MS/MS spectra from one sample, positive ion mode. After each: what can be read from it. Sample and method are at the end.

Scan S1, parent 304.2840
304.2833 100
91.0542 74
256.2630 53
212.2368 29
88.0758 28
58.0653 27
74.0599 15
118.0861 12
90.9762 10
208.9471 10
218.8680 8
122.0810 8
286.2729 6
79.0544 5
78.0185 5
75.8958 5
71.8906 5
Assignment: Tentatively N,N-bis(2-hydroxyethyl)tridecan-1-amine oxide, CCCCCCCCCCCCC[N+]([O-])(CCO)CCO or a related isomer (C17H37NO3, [M+H]+). Confidence 0.65. The spectrum may be mixed. Retention 490 s. Energy setting: 40.
Possible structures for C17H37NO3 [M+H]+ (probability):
- N,N-bis(2-hydroxyethyl)tridecan-1-amine oxide, CCCCCCCCCCCCC[N+]([O-])(CCO)CCO 0.65
- not listed 0.35
Assigned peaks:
- m/z 58.0653 C3H8N+
- m/z 74.0599 C3H8NO+
- m/z 78.0185 CH4NO3+
- m/z 79.0544 C6H7+
- m/z 88.0758 C4H10NO+
- m/z 91.0542 C7H7+
- m/z 118.0861 C5H12NO2+
- m/z 122.0810 C4H12NO3+
- m/z 212.2368 C14H30N+ (C3H8O3 lost)
- m/z 256.2630 C16H34NO+ (CH4O2 lost)
- m/z 286.2729 C17H36NO2+ (H2O lost)
- m/z 304.2833 precursor

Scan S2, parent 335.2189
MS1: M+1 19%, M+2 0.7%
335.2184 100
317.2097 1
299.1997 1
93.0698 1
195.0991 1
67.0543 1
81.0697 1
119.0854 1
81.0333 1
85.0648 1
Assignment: Best ion formula, uncertain: C18H32NaO4+. Confidence 0.82. Retention 494 s. Energy setting: 40.
Possible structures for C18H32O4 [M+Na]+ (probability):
- CCCCCC1OC1CC1OC1CCCCCCCC(=O)O 0.16
- not listed 0.84
Assigned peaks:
- m/z 67.0543 C5H7+
- m/z 81.0333 C5H5O+
- m/z 81.0697 C6H9+
- m/z 85.0648 C5H9O+
- m/z 93.0698 C7H9+
- m/z 119.0854 C9H11+
- m/z 195.0991 C9H16NaO3+
- m/z 317.2097 C18H30NaO3+ (H2O lost)
- m/z 335.2184 precursor

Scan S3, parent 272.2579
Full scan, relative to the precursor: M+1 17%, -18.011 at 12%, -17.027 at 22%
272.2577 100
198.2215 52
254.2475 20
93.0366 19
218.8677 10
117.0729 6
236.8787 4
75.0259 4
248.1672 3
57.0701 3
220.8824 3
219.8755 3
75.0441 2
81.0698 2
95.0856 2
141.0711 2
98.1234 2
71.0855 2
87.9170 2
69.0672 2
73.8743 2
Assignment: Likely formula C16H33NO2 ([M+H]+, ion C16H34NO2+). Confidence 0.79. Retention 493 s. Energy setting: 40.
Assigned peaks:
- m/z 57.0701 C4H9+
- m/z 75.0441 C3H7O2+
- m/z 81.0698 C6H9+
- m/z 95.0856 C7H11+
- m/z 198.2215 C13H28N+ (C3H6O2 lost)
- m/z 254.2475 C16H32NO+ (H2O lost)
- m/z 272.2577 precursor

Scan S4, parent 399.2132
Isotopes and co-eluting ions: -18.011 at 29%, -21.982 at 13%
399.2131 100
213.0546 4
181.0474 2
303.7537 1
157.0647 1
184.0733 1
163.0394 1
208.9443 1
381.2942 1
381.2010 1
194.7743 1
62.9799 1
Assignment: Candidate ion formulas, none certain: C22H32NaO5+ (score 0.78, explains 56%). The first would be C22H32O5 as [M+Na]+. Under C22H32NaO5+: main product ions: 213.0546 C13H9O3+, 181.0474 C7H10NaO4+, 163.0394 C9H7O3+, 157.0647 C11H9O+. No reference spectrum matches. Retention 496 s. Energy setting: 40.

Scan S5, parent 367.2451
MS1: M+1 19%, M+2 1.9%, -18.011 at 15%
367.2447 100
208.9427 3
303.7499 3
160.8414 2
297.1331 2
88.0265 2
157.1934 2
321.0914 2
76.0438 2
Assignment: Best ion formula, uncertain: C19H36NaO5+. This scan alone may not settle the call. Retention 491 s. Energy setting: 40.

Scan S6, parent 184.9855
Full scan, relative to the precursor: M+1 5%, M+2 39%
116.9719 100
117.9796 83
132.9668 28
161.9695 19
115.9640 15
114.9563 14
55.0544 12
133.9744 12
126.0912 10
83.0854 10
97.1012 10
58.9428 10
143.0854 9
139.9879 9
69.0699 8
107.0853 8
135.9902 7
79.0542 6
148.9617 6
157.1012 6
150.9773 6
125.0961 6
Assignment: Likely inorganic or metal-containing ion. Confidence 0.80. Retention 489 s. Energy setting: 40.

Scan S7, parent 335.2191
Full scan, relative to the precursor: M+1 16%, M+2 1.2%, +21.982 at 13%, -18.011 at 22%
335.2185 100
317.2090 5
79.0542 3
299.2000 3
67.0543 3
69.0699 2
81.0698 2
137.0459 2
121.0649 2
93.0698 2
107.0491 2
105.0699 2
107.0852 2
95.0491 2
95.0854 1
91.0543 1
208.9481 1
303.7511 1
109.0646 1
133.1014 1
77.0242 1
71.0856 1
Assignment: Best ion formula, uncertain: C18H32NaO4+. Confidence 0.52. Retention 489 s. Energy setting: 40.
Assigned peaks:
- m/z 67.0543 C5H7+
- m/z 69.0699 C5H9+
- m/z 71.0856 C5H11+
- m/z 77.0242 C2H5O3+
- m/z 79.0542 C6H7+
- m/z 81.0698 C6H9+
- m/z 91.0543 C7H7+
- m/z 93.0698 C7H9+
- m/z 95.0491 C6H7O+
- m/z 95.0854 C7H11+
- m/z 105.0699 C8H9+
- m/z 107.0491 C7H7O+
- m/z 107.0852 C8H11+
- m/z 109.0646 C7H9O+
- m/z 121.0649 C8H9O+
- m/z 133.1014 C10H13+
- m/z 317.2090 C18H30NaO3+ (H2O lost)
- m/z 335.2185 precursor

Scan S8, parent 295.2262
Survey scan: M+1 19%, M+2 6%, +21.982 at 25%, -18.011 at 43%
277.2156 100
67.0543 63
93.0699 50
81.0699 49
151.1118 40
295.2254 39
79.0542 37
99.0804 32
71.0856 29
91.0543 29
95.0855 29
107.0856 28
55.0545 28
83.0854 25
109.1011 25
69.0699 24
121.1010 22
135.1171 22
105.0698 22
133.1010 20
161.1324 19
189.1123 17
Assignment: Likely formula C18H30O3 ([M+H]+, ion C18H31O3+). Confidence 0.97. Retention 489 s. Energy setting: 40.
Assigned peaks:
- m/z 55.0545 C4H7+
- m/z 67.0543 C5H7+
- m/z 69.0699 C5H9+
- m/z 71.0856 C5H11+
- m/z 79.0542 C6H7+
- m/z 81.0699 C6H9+
- m/z 83.0854 C6H11+
- m/z 91.0543 C7H7+
- m/z 93.0699 C7H9+
- m/z 95.0855 C7H11+
- m/z 99.0804 C6H11O+
- m/z 105.0698 C8H9+
- m/z 107.0856 C8H11+
- m/z 109.1011 C8H13+
- m/z 121.1010 C9H13+
- m/z 133.1010 C10H13+
- m/z 135.1171 C10H15+
- m/z 151.1118 C10H15O+
- m/z 161.1324 C12H17+
- m/z 277.2156 C18H29O2+ (H2O lost)
- m/z 295.2254 precursor

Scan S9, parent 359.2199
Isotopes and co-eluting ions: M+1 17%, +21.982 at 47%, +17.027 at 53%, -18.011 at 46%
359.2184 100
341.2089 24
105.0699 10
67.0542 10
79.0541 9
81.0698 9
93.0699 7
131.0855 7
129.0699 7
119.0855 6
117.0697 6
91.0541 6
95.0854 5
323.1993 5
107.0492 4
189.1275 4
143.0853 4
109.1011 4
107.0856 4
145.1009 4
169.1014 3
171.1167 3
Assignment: The ion is C20H32NaO4+. This scan alone may not settle the call. Confidence 0.97. Retention 492 s. Energy setting: 40.
Assigned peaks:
- m/z 67.0542 C5H7+
- m/z 79.0541 C6H7+
- m/z 81.0698 C6H9+
- m/z 91.0541 C7H7+
- m/z 93.0699 C7H9+
- m/z 95.0854 C7H11+
- m/z 105.0699 C8H9+
- m/z 107.0492 C7H7O+
- m/z 107.0856 C8H11+
- m/z 109.1011 C8H13+
- m/z 117.0697 C9H9+
- m/z 119.0855 C9H11+
- m/z 129.0699 C10H9+
- m/z 131.0855 C10H11+
- m/z 143.0853 C11H11+
- m/z 145.1009 C11H13+
- m/z 169.1014 C13H13+
- m/z 171.1167 C13H15+
- m/z 189.1275 C13H17O+
- m/z 341.2089 C20H30NaO3+ (H2O lost)
- m/z 359.2184 precursor

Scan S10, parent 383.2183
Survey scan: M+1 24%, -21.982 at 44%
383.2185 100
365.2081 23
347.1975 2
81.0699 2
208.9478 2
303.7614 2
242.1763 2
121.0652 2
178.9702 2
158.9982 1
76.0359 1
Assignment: [M+Na]+ of C22H32O4; best candidate, uncertain: Iloprost, CC#CCC(C)C(O)C=CC1C(O)CC2CC(=CCCCC(=O)O)CC21. Confidence 0.65. Retention 495 s. Energy setting: 40.
Possible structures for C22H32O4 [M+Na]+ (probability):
- Iloprost, CC#CCC(C)C(O)C=CC1C(O)CC2CC(=CCCCC(=O)O)CC21 0.65
- O=C(O)CCCC=C1CC2CC(O)C(C#CC(O)C3CCCCC3)C2C1 0.11
- CC#CCC(C)CC=C(O)C1C(O)CC2C=C(CCCCC(=O)O)CC21 0.04
- O=C(O)CCCC=C1CC2C1CCC(O)C2C#CCC1(O)CCCCC1 0.04
- not listed 0.16
Assigned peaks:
- m/z 81.0699 C6H9+
- m/z 121.0652 C8H9O+
- m/z 365.2081 C22H30NaO3+ (H2O lost)
- m/z 383.2185 precursor

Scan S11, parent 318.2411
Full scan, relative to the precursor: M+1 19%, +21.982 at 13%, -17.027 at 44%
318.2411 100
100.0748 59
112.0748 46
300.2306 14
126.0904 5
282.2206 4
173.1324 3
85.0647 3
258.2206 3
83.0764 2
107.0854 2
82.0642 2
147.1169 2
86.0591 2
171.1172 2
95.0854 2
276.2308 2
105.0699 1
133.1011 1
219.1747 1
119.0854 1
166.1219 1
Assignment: Best ion formula, uncertain: C20H32NO2+. This ion alone may not settle the call. Confidence 0.50. Retention 497 s. Energy setting: 40.
Assigned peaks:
- m/z 85.0647 C5H9O+
- m/z 100.0748 C5H10NO+
- m/z 112.0748 C6H10NO+
- m/z 126.0904 C7H12NO+
- m/z 173.1324 C13H17+
- m/z 258.2206 C18H28N+ (C2H4O2 lost)
- m/z 282.2206 C20H28N+ (2 H2O lost)
- m/z 300.2306 C20H30NO+ (H2O lost)
- m/z 318.2411 precursor

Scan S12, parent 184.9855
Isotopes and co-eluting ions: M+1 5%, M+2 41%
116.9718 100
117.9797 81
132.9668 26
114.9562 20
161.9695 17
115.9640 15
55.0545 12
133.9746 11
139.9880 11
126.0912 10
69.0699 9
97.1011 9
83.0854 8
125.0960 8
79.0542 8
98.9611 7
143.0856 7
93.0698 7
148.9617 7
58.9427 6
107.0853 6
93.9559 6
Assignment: Likely inorganic or metal-containing ion. Confidence 0.80. Retention 493 s. Energy setting: 40.

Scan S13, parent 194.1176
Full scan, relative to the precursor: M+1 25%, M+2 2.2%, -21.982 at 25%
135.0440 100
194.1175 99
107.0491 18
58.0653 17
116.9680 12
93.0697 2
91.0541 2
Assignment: [M]+ of C11H16NO2; best candidate, uncertain: (4-carboxyphenyl)methyl-trimethylazanium, C[N+](C)(C)Cc1ccc(C(=O)O)cc1. Confidence 0.55. Retention 499 s. Energy setting: 40.
Possible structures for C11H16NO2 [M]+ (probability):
- (4-carboxyphenyl)methyl-trimethylazanium, C[N+](C)(C)Cc1ccc(C(=O)O)cc1 0.55
- (3-carboxyphenyl)methyl-trimethylazanium, C[N+](C)(C)Cc1cccc(C(=O)O)c1 0.06
- not listed 0.39
Assigned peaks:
- m/z 58.0653 C3H8N+
- m/z 107.0491 C7H7O+ (C4H9NO lost)
- m/z 135.0440 C8H7O2+ (C3H9N lost)
- m/z 194.1175 precursor

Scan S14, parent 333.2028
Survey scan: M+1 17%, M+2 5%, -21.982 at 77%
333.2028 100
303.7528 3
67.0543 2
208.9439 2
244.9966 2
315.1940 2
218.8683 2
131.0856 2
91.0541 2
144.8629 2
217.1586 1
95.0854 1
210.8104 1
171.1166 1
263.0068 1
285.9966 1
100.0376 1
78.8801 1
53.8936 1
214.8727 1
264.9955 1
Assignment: The ion is C18H30NaO4+. This ion alone may not settle the call. Retention 494 s. Energy setting: 40.

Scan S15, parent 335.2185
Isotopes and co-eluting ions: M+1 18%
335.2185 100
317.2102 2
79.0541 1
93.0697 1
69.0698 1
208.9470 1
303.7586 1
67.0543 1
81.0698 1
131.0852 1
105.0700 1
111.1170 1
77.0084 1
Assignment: Best ion formula, uncertain: C18H32NaO4+. Confidence 0.71. Retention 498 s. Energy setting: 40.
Assigned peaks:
- m/z 67.0543 C5H7+
- m/z 69.0698 C5H9+
- m/z 79.0541 C6H7+
- m/z 81.0698 C6H9+
- m/z 93.0697 C7H9+
- m/z 105.0700 C8H9+
- m/z 111.1170 C8H15+
- m/z 131.0852 C10H11+
- m/z 317.2102 C18H30NaO3+ (H2O lost)
- m/z 335.2185 precursor

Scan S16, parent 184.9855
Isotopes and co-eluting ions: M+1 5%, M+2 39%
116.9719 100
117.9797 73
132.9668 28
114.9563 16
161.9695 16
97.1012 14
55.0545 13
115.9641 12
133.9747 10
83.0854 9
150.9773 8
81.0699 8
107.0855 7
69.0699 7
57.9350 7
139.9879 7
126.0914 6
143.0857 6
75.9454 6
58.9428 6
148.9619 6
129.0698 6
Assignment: Likely inorganic or metal-containing ion. Confidence 0.80. Retention 498 s. Energy setting: 40.

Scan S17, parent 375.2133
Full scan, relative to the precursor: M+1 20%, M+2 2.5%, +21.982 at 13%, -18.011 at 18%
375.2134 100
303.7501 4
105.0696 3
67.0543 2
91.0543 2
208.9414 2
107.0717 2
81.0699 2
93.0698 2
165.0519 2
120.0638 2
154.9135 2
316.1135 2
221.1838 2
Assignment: Best ion formula, uncertain: C20H32NaO5+. Retention 495 s. Energy setting: 40.

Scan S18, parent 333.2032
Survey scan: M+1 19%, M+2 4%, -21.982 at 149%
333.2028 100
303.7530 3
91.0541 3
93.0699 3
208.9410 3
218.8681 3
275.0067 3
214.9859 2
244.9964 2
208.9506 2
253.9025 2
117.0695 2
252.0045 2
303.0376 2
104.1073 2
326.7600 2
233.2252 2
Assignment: The ion is C18H30NaO4+. This ion alone may not settle the call. Retention 502 s. Energy setting: 40.

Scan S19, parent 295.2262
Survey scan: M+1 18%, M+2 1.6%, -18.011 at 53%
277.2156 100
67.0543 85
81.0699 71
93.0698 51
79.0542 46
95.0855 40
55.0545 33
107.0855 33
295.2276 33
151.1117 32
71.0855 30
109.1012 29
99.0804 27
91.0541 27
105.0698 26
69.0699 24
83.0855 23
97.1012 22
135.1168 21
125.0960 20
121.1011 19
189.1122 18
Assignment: Likely formula C18H30O3 ([M+H]+, ion C18H31O3+). Class: Fatty Acyls. Confidence 0.97. Retention 494 s. Energy setting: 40.
Assigned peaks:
- m/z 55.0545 C4H7+
- m/z 67.0543 C5H7+
- m/z 69.0699 C5H9+
- m/z 71.0855 C5H11+
- m/z 79.0542 C6H7+
- m/z 81.0699 C6H9+
- m/z 83.0855 C6H11+
- m/z 91.0541 C7H7+
- m/z 93.0698 C7H9+
- m/z 95.0855 C7H11+
- m/z 97.1012 C7H13+
- m/z 99.0804 C6H11O+
- m/z 105.0698 C8H9+
- m/z 107.0855 C8H11+
- m/z 109.1012 C8H13+
- m/z 121.1011 C9H13+
- m/z 125.0960 C8H13O+
- m/z 135.1168 C10H15+
- m/z 151.1117 C10H15O+
- m/z 277.2156 C18H29O2+ (H2O lost)
- m/z 295.2276 precursor

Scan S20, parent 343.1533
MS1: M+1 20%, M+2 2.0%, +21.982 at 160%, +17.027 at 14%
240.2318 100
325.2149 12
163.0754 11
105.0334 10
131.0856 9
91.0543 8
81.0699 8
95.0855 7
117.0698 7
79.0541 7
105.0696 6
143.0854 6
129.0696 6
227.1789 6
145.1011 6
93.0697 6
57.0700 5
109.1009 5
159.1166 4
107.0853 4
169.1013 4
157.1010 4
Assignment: Best ion formula, uncertain: C20H23O5+. Some main peaks are unassigned, so the spectrum may be mixed. Retention 502 s. Energy setting: 40.

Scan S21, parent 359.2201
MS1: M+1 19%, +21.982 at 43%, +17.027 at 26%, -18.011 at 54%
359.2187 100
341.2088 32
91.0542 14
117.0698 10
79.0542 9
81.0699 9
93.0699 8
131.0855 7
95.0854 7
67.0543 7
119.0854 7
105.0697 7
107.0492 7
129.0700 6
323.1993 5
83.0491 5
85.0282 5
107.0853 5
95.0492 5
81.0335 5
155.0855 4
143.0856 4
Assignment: Precursor loses H2O to 341.2088, 2 H2O to 323.1993. By mass alone: 155.0855 C12H11+, 143.0856 C11H11+, 131.0855 C10H11+, 129.0700 C10H9+, 119.0854 C9H11+, 117.0698 C9H9+, 107.0853 C8H11+, 107.0492 C7H7O+, 105.0697 C8H9+, 95.0854 C7H11+, 95.0492 C6H7O+, 93.0699 C7H9+, 91.0542 C7H7+, 85.0282 C4H5O2+, 81.0699 C6H9+, 81.0335 C5H5O+, 79.0542 C6H7+, 67.0543 C5H7+. Often a marker: 91.0542 (benzyl or tropylium); isomers are possible. No formula scored well. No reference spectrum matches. Retention 498 s. Energy setting: 40.

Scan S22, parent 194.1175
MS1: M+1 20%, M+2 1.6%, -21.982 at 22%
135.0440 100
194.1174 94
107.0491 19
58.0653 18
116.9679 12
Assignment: [M]+ of C11H16NO2; best candidate, uncertain: (4-carboxyphenyl)methyl-trimethylazanium, C[N+](C)(C)Cc1ccc(C(=O)O)cc1. Confidence 0.56. Retention 493 s. Energy setting: 40.
Possible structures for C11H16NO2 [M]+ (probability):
- (4-carboxyphenyl)methyl-trimethylazanium, C[N+](C)(C)Cc1ccc(C(=O)O)cc1 0.56
- (3-carboxyphenyl)methyl-trimethylazanium, C[N+](C)(C)Cc1cccc(C(=O)O)c1 0.06
- not listed 0.38
Assigned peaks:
- m/z 58.0653 C3H8N+
- m/z 107.0491 C7H7O+ (C4H9NO lost)
- m/z 135.0440 C8H7O2+ (C3H9N lost)
- m/z 194.1174 precursor

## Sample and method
Species: Homo sapiens
Instrument: Thermo Q Exactive HF-X Orbitrap
Treatment: beta-glucan
Material: monocytes (cultured cells)
Method: reversed phase C18, positive mode
Sample metadata: chromatography: Reversed phase; ACQUITY UPLC BEH C18 (100 x 2.1mm,1.7um); sample source: Cultured cells
Dataset: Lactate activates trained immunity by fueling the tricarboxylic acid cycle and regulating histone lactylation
